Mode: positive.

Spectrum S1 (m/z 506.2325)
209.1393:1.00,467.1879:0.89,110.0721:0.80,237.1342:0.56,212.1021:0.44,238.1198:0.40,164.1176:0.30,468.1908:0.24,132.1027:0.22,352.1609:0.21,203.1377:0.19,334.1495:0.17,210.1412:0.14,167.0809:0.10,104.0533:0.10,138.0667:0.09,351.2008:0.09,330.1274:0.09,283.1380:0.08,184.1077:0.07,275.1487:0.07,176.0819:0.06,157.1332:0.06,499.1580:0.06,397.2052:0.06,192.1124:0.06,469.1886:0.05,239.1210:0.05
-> Candidate ion formulas, none certain: C21H36N3O11+ (score 0.09, explains 92%). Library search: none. Retention 3.7 min.

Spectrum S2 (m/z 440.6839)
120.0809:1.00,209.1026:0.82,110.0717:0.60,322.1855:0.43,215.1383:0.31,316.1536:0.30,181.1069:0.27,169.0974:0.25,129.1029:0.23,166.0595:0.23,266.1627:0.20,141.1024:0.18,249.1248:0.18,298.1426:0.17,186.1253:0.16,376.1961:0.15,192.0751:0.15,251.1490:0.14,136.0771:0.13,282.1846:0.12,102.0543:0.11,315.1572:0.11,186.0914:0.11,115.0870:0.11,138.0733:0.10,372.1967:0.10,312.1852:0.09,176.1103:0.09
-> Small ions: 115.0870 C5H11N2O+, 102.0543 C4H8NO2+. No confident formula. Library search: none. Retention 3.7 min.

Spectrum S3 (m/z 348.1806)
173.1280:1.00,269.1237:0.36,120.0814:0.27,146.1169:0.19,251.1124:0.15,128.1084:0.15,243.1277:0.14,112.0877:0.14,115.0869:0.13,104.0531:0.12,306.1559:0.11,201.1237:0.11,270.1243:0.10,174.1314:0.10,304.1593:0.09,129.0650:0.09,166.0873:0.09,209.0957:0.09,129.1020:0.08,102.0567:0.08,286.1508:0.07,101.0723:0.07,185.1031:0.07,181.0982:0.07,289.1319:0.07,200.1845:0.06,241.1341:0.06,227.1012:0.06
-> Small ions: 115.0869 C5H11N2O+, 102.0567 C4H8NO2+, 101.0723 C4H9N2O+. No confident formula. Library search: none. Retention 3.7 min.

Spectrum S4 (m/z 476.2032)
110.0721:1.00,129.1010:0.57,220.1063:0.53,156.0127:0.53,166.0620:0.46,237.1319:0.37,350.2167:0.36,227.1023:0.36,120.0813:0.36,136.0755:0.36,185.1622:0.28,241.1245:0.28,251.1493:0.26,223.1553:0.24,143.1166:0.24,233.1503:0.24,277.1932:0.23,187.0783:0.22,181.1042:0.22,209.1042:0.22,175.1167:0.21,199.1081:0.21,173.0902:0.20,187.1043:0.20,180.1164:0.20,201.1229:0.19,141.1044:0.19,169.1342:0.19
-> Ion formula probably C23H30N3O8+. This ion alone may not settle the call. (p = 0.54). Retention 3.7 min.

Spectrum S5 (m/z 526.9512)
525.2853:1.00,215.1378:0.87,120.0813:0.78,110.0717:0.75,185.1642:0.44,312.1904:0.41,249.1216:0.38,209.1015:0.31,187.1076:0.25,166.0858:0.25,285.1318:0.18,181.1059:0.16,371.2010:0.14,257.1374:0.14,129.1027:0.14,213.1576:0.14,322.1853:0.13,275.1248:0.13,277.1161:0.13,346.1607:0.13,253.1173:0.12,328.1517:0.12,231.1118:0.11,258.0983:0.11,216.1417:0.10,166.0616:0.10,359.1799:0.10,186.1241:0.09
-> No confident formula. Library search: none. Retention 3.8 min.

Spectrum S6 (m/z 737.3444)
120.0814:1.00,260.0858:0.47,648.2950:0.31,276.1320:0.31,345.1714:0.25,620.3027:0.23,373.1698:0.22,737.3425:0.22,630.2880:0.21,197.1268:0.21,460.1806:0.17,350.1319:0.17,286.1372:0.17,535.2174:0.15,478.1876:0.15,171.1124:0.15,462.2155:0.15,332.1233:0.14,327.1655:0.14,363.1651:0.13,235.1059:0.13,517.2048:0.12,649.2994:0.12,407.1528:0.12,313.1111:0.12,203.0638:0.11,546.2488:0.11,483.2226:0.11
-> Candidate ion formulas, none certain: C43H49N2O9+ (score 0.17, explains 100%); C36H54N2O12P+ (score 0.08, explains 100%). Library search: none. Retention 3.8 min.

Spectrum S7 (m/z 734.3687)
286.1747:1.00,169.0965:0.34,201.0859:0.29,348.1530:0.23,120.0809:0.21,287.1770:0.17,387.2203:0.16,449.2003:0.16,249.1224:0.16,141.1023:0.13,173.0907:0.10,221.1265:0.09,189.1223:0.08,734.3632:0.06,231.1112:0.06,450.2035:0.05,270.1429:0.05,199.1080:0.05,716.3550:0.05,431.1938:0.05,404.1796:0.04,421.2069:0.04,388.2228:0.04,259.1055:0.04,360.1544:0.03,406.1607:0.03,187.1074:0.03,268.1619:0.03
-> Candidate ion formulas, none certain: C33H56N3O15+ (score 0.27, explains 100%). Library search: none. Retention 3.9 min.

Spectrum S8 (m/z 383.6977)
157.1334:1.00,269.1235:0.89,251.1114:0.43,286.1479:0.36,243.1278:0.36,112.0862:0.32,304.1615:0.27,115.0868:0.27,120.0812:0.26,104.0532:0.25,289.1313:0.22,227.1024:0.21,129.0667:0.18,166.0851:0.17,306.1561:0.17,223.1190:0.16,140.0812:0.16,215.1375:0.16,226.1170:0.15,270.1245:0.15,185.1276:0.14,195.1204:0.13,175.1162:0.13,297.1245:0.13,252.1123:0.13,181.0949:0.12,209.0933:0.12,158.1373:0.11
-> Small ions: 115.0868 C5H11N2O+. No confident formula. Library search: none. Retention 4.0 min.

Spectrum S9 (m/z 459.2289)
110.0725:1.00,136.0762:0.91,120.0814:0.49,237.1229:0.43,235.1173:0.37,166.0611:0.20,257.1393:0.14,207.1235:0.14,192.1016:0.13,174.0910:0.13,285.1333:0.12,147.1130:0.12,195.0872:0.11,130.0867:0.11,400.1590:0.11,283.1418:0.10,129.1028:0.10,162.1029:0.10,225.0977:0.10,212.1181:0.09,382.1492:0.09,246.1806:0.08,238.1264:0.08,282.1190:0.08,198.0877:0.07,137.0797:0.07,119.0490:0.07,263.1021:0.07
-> Precursor loses C3H9N to 400.1590. No confident formula. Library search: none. Retention 4.2 min.

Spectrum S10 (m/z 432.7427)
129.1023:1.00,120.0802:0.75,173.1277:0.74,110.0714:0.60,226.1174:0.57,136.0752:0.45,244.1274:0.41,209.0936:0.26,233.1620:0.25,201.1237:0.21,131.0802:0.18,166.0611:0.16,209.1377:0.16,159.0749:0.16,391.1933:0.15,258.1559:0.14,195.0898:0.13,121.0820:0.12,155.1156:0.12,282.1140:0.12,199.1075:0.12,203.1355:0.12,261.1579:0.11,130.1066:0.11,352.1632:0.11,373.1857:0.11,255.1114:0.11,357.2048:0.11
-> Small ions: 131.0802 C5H11N2O2+. No confident formula. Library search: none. Retention 4.2 min.

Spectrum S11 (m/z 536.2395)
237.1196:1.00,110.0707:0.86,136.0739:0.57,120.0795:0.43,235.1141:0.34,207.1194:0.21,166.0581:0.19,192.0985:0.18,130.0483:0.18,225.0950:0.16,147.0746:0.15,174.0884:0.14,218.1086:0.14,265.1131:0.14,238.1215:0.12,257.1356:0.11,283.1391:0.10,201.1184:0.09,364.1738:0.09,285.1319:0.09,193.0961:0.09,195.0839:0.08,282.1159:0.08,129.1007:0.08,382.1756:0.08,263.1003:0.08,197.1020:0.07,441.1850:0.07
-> Small ions: 147.0746 C5H11N2O3+. No confident formula. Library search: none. Retention 4.3 min.

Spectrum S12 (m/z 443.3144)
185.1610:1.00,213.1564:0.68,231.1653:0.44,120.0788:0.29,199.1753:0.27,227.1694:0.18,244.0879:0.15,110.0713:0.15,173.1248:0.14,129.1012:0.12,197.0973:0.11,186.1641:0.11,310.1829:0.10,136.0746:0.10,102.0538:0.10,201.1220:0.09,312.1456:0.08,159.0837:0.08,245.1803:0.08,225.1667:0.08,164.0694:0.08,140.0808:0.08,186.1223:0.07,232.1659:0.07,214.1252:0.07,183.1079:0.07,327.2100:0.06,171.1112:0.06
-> Small ions: 102.0538 C4H8NO2+. No confident formula. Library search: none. Retention 4.4 min.

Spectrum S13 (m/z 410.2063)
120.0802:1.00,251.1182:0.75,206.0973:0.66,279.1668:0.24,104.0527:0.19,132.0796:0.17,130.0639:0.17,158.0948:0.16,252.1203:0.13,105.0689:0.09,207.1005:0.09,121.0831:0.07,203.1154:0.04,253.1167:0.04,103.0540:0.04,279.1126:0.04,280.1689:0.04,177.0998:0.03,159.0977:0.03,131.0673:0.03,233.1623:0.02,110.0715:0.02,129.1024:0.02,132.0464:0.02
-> [M+H]+ of C20H31N3O4S; a weak lead is Met-Phe-Leu, CSCCC(N)C(=O)NC(Cc1ccccc1)C(=O)NC(CC(C)C)C(=O)O or something close to it. Class: Polypeptides. (p = 0.55). Retention 4.5 min.
Ranked candidates for C20H31N3O4S [M+H]+: 0.55 Met-Phe-Leu, CSCCC(N)C(=O)NC(Cc1ccccc1)C(=O)NC(CC(C)C)C(=O)O | 0.06 Met-Phe-Ile, CCC(C)C(NC(=O)C(Cc1ccccc1)NC(=O)C(N)CCSC)C(=O)O | 0.39 other

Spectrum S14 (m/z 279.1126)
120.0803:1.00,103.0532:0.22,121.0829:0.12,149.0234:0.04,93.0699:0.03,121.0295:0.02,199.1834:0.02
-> Ion formula probably C17H15N2O2+. (p = 0.57). Retention 4.5 min.

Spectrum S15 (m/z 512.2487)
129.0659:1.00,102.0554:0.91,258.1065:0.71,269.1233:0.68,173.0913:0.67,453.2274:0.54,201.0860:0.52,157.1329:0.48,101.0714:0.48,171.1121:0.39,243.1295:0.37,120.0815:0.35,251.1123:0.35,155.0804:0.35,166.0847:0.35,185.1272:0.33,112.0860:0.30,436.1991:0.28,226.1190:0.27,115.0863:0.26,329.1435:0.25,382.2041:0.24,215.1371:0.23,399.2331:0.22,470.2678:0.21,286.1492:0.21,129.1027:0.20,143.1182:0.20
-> Small ions: 115.0863 C5H11N2O+, 102.0554 C4H8NO2+, 101.0714 C4H9N2O+. No confident formula. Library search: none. Retention 4.5 min.

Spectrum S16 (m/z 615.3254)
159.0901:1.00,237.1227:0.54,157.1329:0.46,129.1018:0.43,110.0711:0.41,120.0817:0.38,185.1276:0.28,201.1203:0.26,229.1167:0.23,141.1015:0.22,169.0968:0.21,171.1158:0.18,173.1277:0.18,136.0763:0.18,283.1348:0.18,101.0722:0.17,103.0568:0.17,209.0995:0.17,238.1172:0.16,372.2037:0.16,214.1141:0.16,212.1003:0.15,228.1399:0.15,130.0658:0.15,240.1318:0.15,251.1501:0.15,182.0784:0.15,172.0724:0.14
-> Small ions: 101.0722 C4H9N2O+. No confident formula. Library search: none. Retention 4.6 min.

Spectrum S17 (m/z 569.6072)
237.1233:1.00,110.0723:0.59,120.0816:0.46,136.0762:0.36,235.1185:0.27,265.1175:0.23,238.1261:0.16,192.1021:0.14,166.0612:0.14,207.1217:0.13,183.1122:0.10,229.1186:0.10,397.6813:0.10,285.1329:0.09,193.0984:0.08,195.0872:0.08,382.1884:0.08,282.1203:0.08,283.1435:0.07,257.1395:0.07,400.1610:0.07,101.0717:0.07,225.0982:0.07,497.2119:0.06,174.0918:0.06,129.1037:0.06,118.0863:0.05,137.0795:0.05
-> Small ions: 118.0863 C5H12NO2+, 101.0717 C4H9N2O+. No confident formula. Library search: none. Retention 4.6 min.

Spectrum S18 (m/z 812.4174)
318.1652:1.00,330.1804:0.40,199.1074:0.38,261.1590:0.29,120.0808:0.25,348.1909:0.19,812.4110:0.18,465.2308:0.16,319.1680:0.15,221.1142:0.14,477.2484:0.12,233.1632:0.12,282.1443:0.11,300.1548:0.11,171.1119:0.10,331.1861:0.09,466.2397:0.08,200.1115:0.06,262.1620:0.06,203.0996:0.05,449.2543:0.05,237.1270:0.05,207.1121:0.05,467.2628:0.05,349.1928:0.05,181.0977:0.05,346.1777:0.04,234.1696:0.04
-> Ion formula probably C40H58N7O11+. (p = 0.69). Retention 4.8 min.
Ranked candidates for C40H57N7O11 [M+H]+: 0.13 CC(C)CC(NC(=O)C(N)Cc1ccccc1)C(=O)NC(CO)C(=O)NC(Cc1ccccc1)C(=O)N1CCCC1C(=O)NC(C(=O)NC(C(=O)O)C(C)O)C(C)O (in silico) | 0.87 other

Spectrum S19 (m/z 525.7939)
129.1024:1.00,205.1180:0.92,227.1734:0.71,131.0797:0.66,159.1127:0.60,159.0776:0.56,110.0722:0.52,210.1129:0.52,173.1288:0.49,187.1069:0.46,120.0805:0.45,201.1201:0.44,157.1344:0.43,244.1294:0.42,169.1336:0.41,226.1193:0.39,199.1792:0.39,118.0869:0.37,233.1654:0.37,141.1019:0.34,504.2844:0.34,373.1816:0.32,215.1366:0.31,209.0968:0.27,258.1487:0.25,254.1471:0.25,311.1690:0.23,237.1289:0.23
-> Small ions: 131.0797 C5H11N2O2+, 118.0869 C5H12NO2+. No confident formula. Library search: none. Retention 4.9 min.

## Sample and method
Source: Homo sapiens
MS platform: maXis
Study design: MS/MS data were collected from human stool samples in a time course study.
Material: stool
Method: maXis instrument, MS/MS
Study: Human Stool Study from Human Stool
Tags: Human, Time Course, Stool
